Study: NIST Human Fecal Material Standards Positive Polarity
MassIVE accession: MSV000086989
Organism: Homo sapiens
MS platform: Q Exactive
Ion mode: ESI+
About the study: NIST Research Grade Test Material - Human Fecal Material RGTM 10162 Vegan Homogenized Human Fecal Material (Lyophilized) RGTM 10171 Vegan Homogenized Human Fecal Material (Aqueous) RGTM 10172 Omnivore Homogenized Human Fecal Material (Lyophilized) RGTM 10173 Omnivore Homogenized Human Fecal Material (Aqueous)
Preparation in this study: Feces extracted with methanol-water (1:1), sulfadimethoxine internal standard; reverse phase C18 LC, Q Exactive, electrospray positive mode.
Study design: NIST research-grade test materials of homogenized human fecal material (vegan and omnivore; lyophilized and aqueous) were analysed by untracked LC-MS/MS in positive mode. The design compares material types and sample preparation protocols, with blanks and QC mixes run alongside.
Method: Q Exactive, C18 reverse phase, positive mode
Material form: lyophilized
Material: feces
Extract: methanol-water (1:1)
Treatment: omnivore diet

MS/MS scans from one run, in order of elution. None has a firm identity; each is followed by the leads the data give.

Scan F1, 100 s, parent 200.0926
large (10-100%) at m/z 86.097 [C5H12N+]	115.980	128.951	131.975	135.946	138.092 [C8H12NO+ (loss of CH2O3)]	140.071 [C7H10NO2+ (loss of C2H4O2)]	141.055 [C7H9O3+ (loss of C2H5NO)]	158.962	159.970	165.055 [C9H9O3+ (loss of H2O + NH3)]	182.082 [C9H12NO3+ (loss of H2O)]	183.066 [C9H11O4+ (loss of NH3)]	200.092 [C9H14NO4+ precursor].
Ion formula probably C9H14NO4+. Confidence 0.54.

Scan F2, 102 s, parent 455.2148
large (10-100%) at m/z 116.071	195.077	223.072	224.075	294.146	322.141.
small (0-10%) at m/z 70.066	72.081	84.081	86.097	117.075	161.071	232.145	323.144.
Tentative formulas, best first: C20H31N4O8+ 0.60. If right, neutral C20H30N4O8, [M+H]+. Assuming C20H31N4O8+: assigned ions: 322.141 C15H20N3O5+, 294.146 C14H20N3O4+, 223.072 C10H11N2O4+, 195.077 C9H11N2O3+, 116.071 C5H10NO2+, 72.081 C4H10N+, 70.066 C4H8N+. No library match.

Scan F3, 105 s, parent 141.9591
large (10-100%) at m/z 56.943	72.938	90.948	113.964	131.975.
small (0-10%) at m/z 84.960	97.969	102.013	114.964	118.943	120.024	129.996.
Likely inorganic or metal-containing ion. Confidence 0.80.

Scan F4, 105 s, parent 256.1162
large (10-100%) at m/z 70.066 [C4H8N+]	256.116 [C10H19NNaO5+ precursor].
small (0-10%) at m/z 72.081 [C4H10N+]	84.081 [C5H10N+]	86.097 [C5H12N+]	98.097 [C6H12N+]	116.071 [C5H10NO2+]	126.056 [C6H8NO2+]	130.087 [C6H12NO2+]	164.071 [C9H10NO2+ (loss of CH9NaO3)]	165.055 [C9H9O3+ (loss of CH10NNaO2)]	176.071	221.081	238.107 [C10H17NNaO4+ (loss of H2O)].
[M+Na]+ of C10H19NO5; best candidate, uncertain: Methyl pantothenate, COC(=O)CCNC(=O)C(O)C(C)(C)CO. Likely class: Carboxylic acids and derivatives. This ion alone may not settle the call. Confidence 0.57.

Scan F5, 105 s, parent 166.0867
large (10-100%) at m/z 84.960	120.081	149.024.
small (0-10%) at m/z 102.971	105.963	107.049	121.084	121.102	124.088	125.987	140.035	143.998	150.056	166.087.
C9H12NO2+; most likely C9H11NO2 as [M+H]+. No structure assigned. Some main peaks are unassigned, so the spectrum may be mixed.

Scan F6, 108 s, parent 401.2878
large (10-100%) at m/z 70.066 [C4H8N+]	72.081 [C4H10N+]	84.081 [C5H10N+]	86.097 [C5H12N+]	183.150 [C10H19N2O+]	187.109 [C8H15N2O3+]	187.144 [C9H19N2O2+]	189.124 [C8H17N2O3+]	217.119 [C9H17N2O4+]	225.172 [C11H21N4O+]	229.155 [C11H21N2O3+]	288.204 [C12H26N5O3+]	401.288 [C18H37N6O4+ precursor].
small (0-10%) at m/z 112.087 [C5H10N3+].
[M+H]+ of C18H36N6O4; a weak lead is Arg-Ile-Ile, CCC(C)C(NC(=O)C(NC(=O)C(N)CCCN=C(N)N)C(C)CC)C(=O)O or something close to it. Confidence 0.52.
Structure candidates for C18H36N6O4 [M+H]+, most likely first: Arg-Ile-Ile, CCC(C)C(NC(=O)C(NC(=O)C(N)CCCN=C(N)N)C(C)CC)C(=O)O 11%; Arg-Leu-Ile, CCC(C)C(NC(=O)C(CC(C)C)NC(=O)C(N)CCCN=C(N)N)C(=O)O 5%; Arg-Leu-Leu, CC(C)CC(NC(=O)C(CC(C)C)NC(=O)C(N)CCCN=C(N)N)C(=O)O 4%; Arg-Ile-Leu, CCC(C)C(NC(=O)C(N)CCCN=C(N)N)C(=O)NC(CC(C)C)C(=O)O 4%; none of these 76%

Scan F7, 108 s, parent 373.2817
large (10-100%) at m/z 70.066 [C4H8N+]	72.081 [C4H10N+]	84.081 [C5H10N+]	86.097 [C5H12N+]	129.103 [C6H13N2O+]	143.119 [C7H15N2O+]	373.282 [C18H37N4O4+ precursor].
small (0-10%) at m/z 101.108 [C5H13N2+]	157.134 [C8H17N2O+]	189.124 [C8H17N2O3+]	197.166 [C11H21N2O+]	203.140 [C9H19N2O3+]	242.186 [C12H24N3O2+]	245.187 [C12H25N2O3+].
[M+H]+ of C18H36N4O4; a weak lead is Lys-Ile-Leu, CCC(C)C(NC(=O)C(N)CCCCN)C(=O)NC(CC(C)C)C(=O)O or something close to it. Likely class: Polypeptides. Confidence 0.52.

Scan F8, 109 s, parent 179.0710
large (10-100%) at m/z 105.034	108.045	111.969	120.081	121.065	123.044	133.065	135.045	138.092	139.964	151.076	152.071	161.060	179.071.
Neutral losses: H2O to 161.060, CO to 151.076, CH2O2 to 133.065. By mass alone: 123.044 C7H7O2+, 121.065 C8H9O+, 108.045 C6H6NO+. No confident formula. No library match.

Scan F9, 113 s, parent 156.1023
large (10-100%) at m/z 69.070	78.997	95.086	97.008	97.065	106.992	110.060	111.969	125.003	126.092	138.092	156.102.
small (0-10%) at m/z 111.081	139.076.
C8H14NO2+; most likely C8H13NO2 as [M+H]+. No structure assigned. Some main peaks are unassigned, so the spectrum may be mixed.

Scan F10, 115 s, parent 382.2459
large (10-100%) at m/z 86.097 [C5H12N+]	110.072 [C5H8N3+]	178.135 [C10H16N3+]	223.156 [C11H19N4O+]	251.151 [C12H19N4O2+]	382.246 [C18H32N5O4+ precursor].
small (0-10%) at m/z 70.066 [C4H8N+]	84.081 [C5H10N+]	111.075	136.076	138.067 [C6H8N3O+]	224.159	245.187 [C12H25N2O3+]	252.154.
[M+H]+ of C18H31N5O4; a weak lead is CCC(C)C(NC(=O)C(NC(=O)C(N)Cc1cnc[nH]1)C(C)CC)C(=O)O or something close to it. Likely class: Polypeptides. Confidence 0.52.
Structure candidates for C18H31N5O4 [M+H]+, most likely first: CC(C)CC(NC(=O)C(CC(C)C)NC(=O)C(N)Cc1cnc[nH]1)C(=O)O 16%; CCC(C)C(NC(=O)C(CC(C)C)NC(=O)C(N)Cc1cnc[nH]1)C(=O)O 8%; CCC(C)C(NC(=O)C(NC(=O)C(N)Cc1cnc[nH]1)C(C)CC)C(=O)O 8%; CCC(C)C(NC(=O)C(N)Cc1cnc[nH]1)C(=O)NC(CC(C)C)C(=O)O 6%; none of these 62%

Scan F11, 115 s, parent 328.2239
large (10-100%) at m/z 70.066 [C4H8N+]	72.081 [C4H10N+]	86.097 [C5H12N+]	116.071 [C5H10NO2+]	185.166 [C10H21N2O+]	187.145 [C9H19N2O2+]	213.160 [C11H21N2O2+].
small (0-10%) at m/z 84.081 [C5H10N+]	87.100	110.072	117.074	186.169	214.164	215.140 [C10H19N2O3+].
[M+H]+ of C16H29N3O4; a weak lead is Leu-Val-Pro, CC(C)CC(N)C(=O)NC(C(=O)N1CCCC1C(=O)O)C(C)C or something close to it. Likely class: Carboxylic acids and derivatives. Confidence 0.52.
Structure candidates for C16H29N3O4 [M+H]+, most likely first: Ile-Val-Pro, CCC(C)C(N)C(=O)NC(C(=O)N1CCCC1C(=O)O)C(C)C 10%; Val-Ile-Pro, CCC(C)C(NC(=O)C(N)C(C)C)C(=O)N1CCCC1C(=O)O 8%; Leu-Val-Pro, CC(C)CC(N)C(=O)NC(C(=O)N1CCCC1C(=O)O)C(C)C 6%; Val-Leu-Pro, CC(C)CC(NC(=O)C(N)C(C)C)C(=O)N1CCCC1C(=O)O 4%; none of these 72%

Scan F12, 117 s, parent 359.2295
large (10-100%) at m/z 70.066 [C4H8N+]	72.081 [C4H10N+]	84.045 [C4H6NO+]	84.081 [C5H10N+]	86.097 [C5H12N+]	116.071 [C5H10NO2+]	118.087 [C5H12NO2+]	129.103 [C6H13N2O+]	132.102 [C6H14NO2+]	182.130 [C9H16N3O+]	183.114 [C9H15N2O2+]	197.129 [C10H17N2O2+]	200.140 [C9H18N3O2+]	215.140 [C10H19N2O3+].
[M+H]+ of C16H30N4O5; a weak lead is Gln-Val-Leu, CC(C)CC(NC(=O)C(NC(=O)C(N)CCC(N)=O)C(C)C)C(=O)O or something close to it. Confidence 0.51.
Structure candidates for C16H30N4O5 [M+H]+, most likely first: Gln-Val-Leu, CC(C)CC(NC(=O)C(NC(=O)C(N)CCC(N)=O)C(C)C)C(=O)O 33%; Gln-Val-Ile, CCC(C)C(NC(=O)C(NC(=O)C(N)CCC(N)=O)C(C)C)C(=O)O 12%; none of these 55%

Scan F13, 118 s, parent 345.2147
large (10-100%) at m/z 70.066 [C4H8N+]	72.081 [C4H10N+]	84.081 [C5H10N+]	86.097 [C5H12N+]	116.071 [C5H10NO2+]	141.103 [C7H13N2O+]	155.118 [C8H15N2O+]	169.098 [C8H13N2O2+]	183.113 [C9H15N2O2+]	186.124 [C8H16N3O2+]	200.140 [C9H18N3O2+]	201.124 [C9H17N2O3+]	214.119 [C9H16N3O3+]	228.135 [C10H18N3O3+].
[M+H]+ of C15H28N4O5; a weak lead is Asn-Ile-Val, CCC(C)C(NC(=O)C(N)CC(N)=O)C(=O)NC(C(=O)O)C(C)C or something close to it. Confidence 0.52.
Structure candidates for C15H28N4O5 [M+H]+, most likely first: Asn-Ile-Val, CCC(C)C(NC(=O)C(N)CC(N)=O)C(=O)NC(C(=O)O)C(C)C 29%; Asn-Leu-Val, CC(C)CC(NC(=O)C(N)CC(N)=O)C(=O)NC(C(=O)O)C(C)C 7%; none of these 64%

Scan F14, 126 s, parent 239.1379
large (10-100%) at m/z 70.066 [C4H8N+]	84.081 [C5H10N+]	86.097 [C5H12N+]	89.060 [C4H9O2+]	110.072	120.081 [C8H10N+]	121.065 [C8H9O+]	129.103 [C6H13N2O+]	136.076 [C8H10NO+]	177.067	194.082	222.077	223.109	239.138 [C10H20N2NaO3+ precursor].
Ion formula probably C10H20N2NaO3+. This ion alone may not settle the call. Confidence 0.60.

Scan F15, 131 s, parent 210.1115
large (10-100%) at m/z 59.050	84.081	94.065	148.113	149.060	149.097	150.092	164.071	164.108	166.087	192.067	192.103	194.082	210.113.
By mass alone: 164.108 C10H14NO+, 150.092 C9H12NO+, 149.097 C10H13O+, 148.113 C10H14N+, 94.065 C6H8N+, 84.081 C5H10N+, 59.050 C3H7O+. No confident formula. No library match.
